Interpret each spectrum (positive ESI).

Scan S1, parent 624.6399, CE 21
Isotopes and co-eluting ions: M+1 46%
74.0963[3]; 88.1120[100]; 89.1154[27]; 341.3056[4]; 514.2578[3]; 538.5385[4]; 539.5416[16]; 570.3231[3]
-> Formula candidates: C39H82N3O2+ (41% of fragment height). Retention time: 7.7 min.

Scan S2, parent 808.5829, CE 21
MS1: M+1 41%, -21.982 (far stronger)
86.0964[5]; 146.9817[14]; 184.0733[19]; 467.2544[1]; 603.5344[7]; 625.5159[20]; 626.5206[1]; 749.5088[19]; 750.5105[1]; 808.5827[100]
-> Best ion formula, uncertain: C44H84NNaO8P+. Likely class: Glycerophospholipids. Confidence 0.77. Retention time: 7.6 min.
Assigned peaks: 86.0964 C5H12N+; 146.9817 C2H5NaO4P+; 467.2544 C23H41NaO6P+; 603.5344 C39H71O4+; 749.5088 C41H75NaO8P+ (C3H9N lost); 808.5827 C44H84NNaO8P+ (precursor)

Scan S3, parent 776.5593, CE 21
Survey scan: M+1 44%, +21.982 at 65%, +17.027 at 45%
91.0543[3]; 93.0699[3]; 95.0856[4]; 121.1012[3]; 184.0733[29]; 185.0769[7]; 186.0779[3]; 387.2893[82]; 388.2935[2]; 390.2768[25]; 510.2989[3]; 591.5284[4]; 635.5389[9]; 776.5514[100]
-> Precursor loses C2H8NO4P to 635.5389. Retention time: 7.6 min.

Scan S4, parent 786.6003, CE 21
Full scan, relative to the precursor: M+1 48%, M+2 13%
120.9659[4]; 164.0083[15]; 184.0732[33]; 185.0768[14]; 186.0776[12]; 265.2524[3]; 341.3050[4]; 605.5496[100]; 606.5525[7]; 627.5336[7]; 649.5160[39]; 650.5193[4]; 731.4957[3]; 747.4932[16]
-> Best ion formula, uncertain: C44H85NO8P+. Likely class: Glycerophospholipids. Confidence 0.89. Retention time: 7.6 min.
Assigned peaks: 184.0732 C5H15NO4P+; 605.5496 C39H73O4+; 627.5336 C41H71O4+; 649.5160 C36H74O7P+

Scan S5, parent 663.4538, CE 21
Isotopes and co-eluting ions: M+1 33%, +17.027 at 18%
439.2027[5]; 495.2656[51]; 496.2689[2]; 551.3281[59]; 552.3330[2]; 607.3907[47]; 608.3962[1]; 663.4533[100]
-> [M+H]+ of C42H63O4P, probably Tris(2,4-di-tert-butylphenyl)phosphate, CC(C)(C)c1ccc(OP(=O)(Oc2ccc(C(C)(C)C)cc2C(C)(C)C)Oc2ccc(C(C)(C)C)cc2C(C)(C)C)c(C(C)(C)C)c1. Likely class: Organic phosphoric acids and derivatives. Confidence 0.81. Retention time: 7.6 min.
Structure candidates for C42H63O4P [M+H]+, most likely first: Tris(2,4-di-tert-butylphenyl)phosphate, CC(C)(C)c1ccc(OP(=O)(Oc2ccc(C(C)(C)C)cc2C(C)(C)C)Oc2ccc(C(C)(C)C)cc2C(C)(C)C)c(C(C)(C)C)c1: 81%; other: 19%
Assigned peaks: 439.2027 C26H32O4P+; 495.2656 C30H40O4P+; 551.3281 C34H48O4P+; 607.3907 C38H56O4P+ (C4H8 lost); 663.4533 C42H64O4P+ (precursor)

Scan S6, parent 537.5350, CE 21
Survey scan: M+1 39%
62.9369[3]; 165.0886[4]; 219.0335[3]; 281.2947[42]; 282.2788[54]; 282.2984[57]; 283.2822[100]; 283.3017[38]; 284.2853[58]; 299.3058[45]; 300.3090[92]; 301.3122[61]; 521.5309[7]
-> Best ion formula, uncertain: C34H69N2O2+. Some main peaks are unassigned, so the spectrum may be mixed. Retention time: 7.7 min.

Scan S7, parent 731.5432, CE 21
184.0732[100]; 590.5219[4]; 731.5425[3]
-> Best ion formula, uncertain: C40H77NO8P+. The spectrum may be mixed. Retention time: 7.3 min.

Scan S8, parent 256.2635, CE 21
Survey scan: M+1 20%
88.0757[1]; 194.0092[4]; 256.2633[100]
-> Best ion formula, uncertain: C16H34NO+. A better scan would help confirm this. Retention time: 7.7 min.

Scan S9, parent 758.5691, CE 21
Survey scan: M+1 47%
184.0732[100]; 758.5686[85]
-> C42H81NO8P+; most likely C42H80NO8P as [M+H]+. No structure assigned. Likely class: Glycerophospholipids. Confidence 0.91. Retention time: 7.4 min.
Assigned peaks: 184.0732 C5H15NO4P+; 758.5686 C42H81NO8P+ (precursor)

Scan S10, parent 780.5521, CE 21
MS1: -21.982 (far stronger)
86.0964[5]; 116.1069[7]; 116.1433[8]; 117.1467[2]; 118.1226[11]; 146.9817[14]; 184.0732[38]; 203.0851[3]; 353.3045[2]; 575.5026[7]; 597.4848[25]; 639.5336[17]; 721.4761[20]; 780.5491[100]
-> Precursor loses C2H8NO4P to 639.5336. Retention time: 7.4 min.

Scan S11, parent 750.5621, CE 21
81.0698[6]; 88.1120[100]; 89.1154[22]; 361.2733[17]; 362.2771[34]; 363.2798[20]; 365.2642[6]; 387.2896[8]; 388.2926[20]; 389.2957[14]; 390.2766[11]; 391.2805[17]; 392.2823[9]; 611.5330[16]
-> No annotation. The spectrum may be mixed. Retention time: 7.5 min.

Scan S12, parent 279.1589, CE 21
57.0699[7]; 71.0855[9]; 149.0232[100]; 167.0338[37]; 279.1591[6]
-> Tentatively MEHP, CCCCC(CC)COC(=O)c1ccccc1C(=O)O (C16H22O4, [M+H]+). Likely class: Benzene and substituted derivatives. Confidence 0.67. Retention time: 7.6 min.
Structure candidates for C16H22O4 [M+H]+, most likely first: MEHP, CCCCC(CC)COC(=O)c1ccccc1C(=O)O: 67%; Octyl hydrogen phthalate, CCCCCCCCOC(=O)c1ccccc1C(=O)O: 4%; other: 29%
Assigned peaks: 57.0699 C4H9+; 71.0855 C5H11+; 149.0232 C8H5O3+; 167.0338 C8H7O4+; 279.1591 C16H23O4+ (precursor)

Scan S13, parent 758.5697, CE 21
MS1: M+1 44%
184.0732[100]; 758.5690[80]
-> C42H81NO8P+; most likely C42H80NO8P as [M+H]+. No structure assigned. Likely class: Glycerophospholipids. Confidence 0.87. Retention time: 7.6 min.
Assigned peaks: 184.0732 C5H15NO4P+; 758.5690 C42H81NO8P+ (precursor)

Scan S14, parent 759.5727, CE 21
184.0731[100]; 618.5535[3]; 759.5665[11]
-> Probably PC 34:2, C42H80NO8P, as [M+H]+. The selected precursor is its M+1 isotope peak. Confidence 0.80. Retention time: 7.7 min.

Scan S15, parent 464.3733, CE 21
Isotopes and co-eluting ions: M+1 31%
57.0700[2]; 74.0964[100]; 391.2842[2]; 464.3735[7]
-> Best ion formula, uncertain: C28H50NO4+. Confidence 0.78. Retention time: 7.6 min.
Assigned peaks: 74.0964 C4H12N+; 464.3735 C28H50NO4+ (precursor)

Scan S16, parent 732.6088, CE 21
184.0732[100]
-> The ion is C41H84N2O6P+. Likely class: Sphingolipids. The selected precursor is its M+1 isotope peak. Confidence 0.98. The spectrum may be mixed. Retention time: 7.4 min.

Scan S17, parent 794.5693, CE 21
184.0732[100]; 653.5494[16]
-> Best ion formula, uncertain: C43H82NNaO8P+. This ion alone may not settle the call. Confidence 0.84. The spectrum may be mixed. Retention time: 7.7 min.

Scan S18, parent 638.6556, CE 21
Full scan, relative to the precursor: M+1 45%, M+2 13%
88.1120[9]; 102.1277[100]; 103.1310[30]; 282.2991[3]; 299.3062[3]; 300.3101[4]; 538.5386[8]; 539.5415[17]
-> Formula candidates: C40H84N3O2+ (47% of fragment height). Retention time: 7.7 min.

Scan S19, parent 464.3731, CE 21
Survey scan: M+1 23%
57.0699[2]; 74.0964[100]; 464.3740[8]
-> Best ion formula, uncertain: C28H50NO4+. Confidence 0.78. Retention time: 7.4 min.
Assigned peaks: 74.0964 C4H12N+; 464.3740 C28H50NO4+ (precursor)

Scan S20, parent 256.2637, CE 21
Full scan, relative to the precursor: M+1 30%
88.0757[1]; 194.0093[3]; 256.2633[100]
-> Best ion formula, uncertain: C16H34NO+. A better scan would help confirm this. Retention time: 7.6 min.

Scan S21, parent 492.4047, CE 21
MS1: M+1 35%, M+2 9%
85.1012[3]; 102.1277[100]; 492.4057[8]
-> Best ion formula, uncertain: C30H54NO4+. A better scan would help confirm this. Confidence 0.80. Retention time: 7.6 min.

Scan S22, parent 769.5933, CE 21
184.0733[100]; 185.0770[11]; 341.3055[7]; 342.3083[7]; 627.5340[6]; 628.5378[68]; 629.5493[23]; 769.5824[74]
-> Probably PC O-36:4, C44H82NO7P, as [M+H]+. The selected precursor is its M+1 isotope peak. Confidence 0.79. The spectrum may be mixed. Retention time: 7.7 min.

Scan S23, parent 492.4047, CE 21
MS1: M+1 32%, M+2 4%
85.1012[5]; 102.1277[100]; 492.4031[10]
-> Best ion formula, uncertain: C30H54NO4+. Confidence 0.81. Retention time: 7.5 min.
Assigned peaks: 85.1012 C6H13+; 492.4031 C30H54NO4+ (precursor)

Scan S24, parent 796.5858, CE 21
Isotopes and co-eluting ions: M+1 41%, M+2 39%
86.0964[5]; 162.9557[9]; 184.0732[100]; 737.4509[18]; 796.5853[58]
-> Best ion formula, uncertain: C45H83NO8P+. Likely class: Glycerophospholipids. Confidence 0.88. Retention time: 7.3 min.
Assigned peaks: 86.0964 C5H12N+; 184.0732 C5H15NO4P+; 796.5853 C45H83NO8P+ (precursor)

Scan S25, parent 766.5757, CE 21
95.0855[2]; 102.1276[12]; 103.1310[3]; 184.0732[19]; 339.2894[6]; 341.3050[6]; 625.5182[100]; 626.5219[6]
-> The ion is C44H81NO7P+. Likely class: Glycerophospholipids. A better scan would help confirm this. Confidence 0.94. The spectrum may be mixed. Retention time: 7.4 min.
Assigned peaks: 102.1276 C6H16N+; 184.0732 C5H15NO4P+; 339.2894 C21H39O3+; 341.3050 C21H41O3+

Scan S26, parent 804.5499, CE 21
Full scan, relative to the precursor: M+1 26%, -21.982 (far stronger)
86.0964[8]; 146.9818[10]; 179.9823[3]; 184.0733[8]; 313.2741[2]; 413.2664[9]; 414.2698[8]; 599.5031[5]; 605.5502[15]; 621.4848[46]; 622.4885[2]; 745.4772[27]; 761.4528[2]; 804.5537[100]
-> The ion is C44H80NNaO8P+. Likely class: Glycerophospholipids. Confidence 0.99. Retention time: 7.3 min.
Assigned peaks: 86.0964 C5H12N+; 146.9818 C2H5NaO4P+; 179.9823 C5H4NNaO3P+; 599.5031 C39H67O4+; 605.5502 C39H73O4+; 745.4772 C41H71NaO8P+ (C3H9N lost); 804.5537 C44H80NNaO8P+ (precursor)

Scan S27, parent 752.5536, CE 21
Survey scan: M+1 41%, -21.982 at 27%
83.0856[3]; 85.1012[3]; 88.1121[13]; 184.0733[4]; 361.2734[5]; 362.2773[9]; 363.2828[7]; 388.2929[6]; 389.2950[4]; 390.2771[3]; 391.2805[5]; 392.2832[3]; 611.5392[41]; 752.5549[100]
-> Unassigned. Retention time: 7.6 min.

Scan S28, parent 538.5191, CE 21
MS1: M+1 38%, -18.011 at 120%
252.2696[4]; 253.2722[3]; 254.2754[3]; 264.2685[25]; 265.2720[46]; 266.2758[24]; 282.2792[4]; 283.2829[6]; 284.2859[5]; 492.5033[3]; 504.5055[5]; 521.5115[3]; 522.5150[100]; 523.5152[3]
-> The ion is C34H68NO3+. Some main peaks are unassigned, so the spectrum may be mixed. Retention time: 7.4 min.

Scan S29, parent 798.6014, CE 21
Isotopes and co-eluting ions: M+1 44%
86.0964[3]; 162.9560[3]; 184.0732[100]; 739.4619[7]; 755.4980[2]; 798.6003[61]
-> Best ion formula, uncertain: C45H85NO8P+. Likely class: Glycerophospholipids. Confidence 0.89. Retention time: 7.7 min.
Assigned peaks: 184.0732 C5H15NO4P+; 798.6003 C45H85NO8P+ (precursor)

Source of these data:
Organism or sample type: Homo sapiens; human cytomegalovirus
Acquired on: Thermo Orbitrap Exploris 240
Sample: time: 72 hours post infection; material: cultured primary fibroblast cells; method: positive mode, reversed phase C18; treatment: HCMV infection with vehicle (water); strain: primary human foreskin fibroblasts (HFF); chromatography: Reversed phase; Phenomenex Kinetex C18 (100 x 2.1mm,2.6um)
Study: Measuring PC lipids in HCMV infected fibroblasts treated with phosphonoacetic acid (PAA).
